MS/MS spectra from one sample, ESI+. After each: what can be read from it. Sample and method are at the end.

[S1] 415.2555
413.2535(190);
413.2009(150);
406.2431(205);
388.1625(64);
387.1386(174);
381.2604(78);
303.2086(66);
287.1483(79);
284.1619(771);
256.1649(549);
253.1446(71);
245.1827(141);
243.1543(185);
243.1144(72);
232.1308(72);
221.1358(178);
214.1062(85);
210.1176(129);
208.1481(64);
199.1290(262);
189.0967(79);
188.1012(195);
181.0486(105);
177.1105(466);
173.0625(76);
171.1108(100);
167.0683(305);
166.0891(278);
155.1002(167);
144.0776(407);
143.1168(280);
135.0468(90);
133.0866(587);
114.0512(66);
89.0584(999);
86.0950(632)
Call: Likely formula C19H34N4O6 ([M+H]+, ion C19H35N4O6+). A better scan would help confirm this. (p = 0.71). Elutes at 185 s.

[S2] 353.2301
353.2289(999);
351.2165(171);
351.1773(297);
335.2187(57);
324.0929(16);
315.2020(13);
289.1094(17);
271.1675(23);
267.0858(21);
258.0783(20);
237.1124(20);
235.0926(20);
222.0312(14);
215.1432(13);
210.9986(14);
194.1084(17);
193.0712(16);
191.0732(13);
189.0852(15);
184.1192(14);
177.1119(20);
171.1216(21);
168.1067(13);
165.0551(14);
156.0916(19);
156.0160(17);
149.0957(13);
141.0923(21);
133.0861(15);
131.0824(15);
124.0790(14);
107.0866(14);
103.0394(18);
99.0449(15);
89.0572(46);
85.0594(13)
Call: Neutral losses: H2O to 335.2187. Fragments with one fitting formula: 103.0394 C4H7O3+. Formula: undetermined. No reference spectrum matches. Elutes at 185 s.

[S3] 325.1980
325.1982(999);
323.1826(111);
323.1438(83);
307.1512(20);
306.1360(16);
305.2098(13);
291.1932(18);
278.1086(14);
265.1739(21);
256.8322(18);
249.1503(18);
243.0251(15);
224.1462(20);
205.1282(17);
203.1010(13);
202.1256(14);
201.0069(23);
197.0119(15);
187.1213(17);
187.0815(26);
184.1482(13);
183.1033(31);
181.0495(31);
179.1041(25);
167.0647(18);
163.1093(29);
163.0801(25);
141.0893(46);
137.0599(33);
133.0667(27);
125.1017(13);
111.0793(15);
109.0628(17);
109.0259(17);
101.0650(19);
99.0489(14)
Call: Fragment formulas: 141.0893 C6H14NaO2+, 137.0599 C8H9O2+. Ion formula probably C16H30NaO5+. Elutes at 185 s.
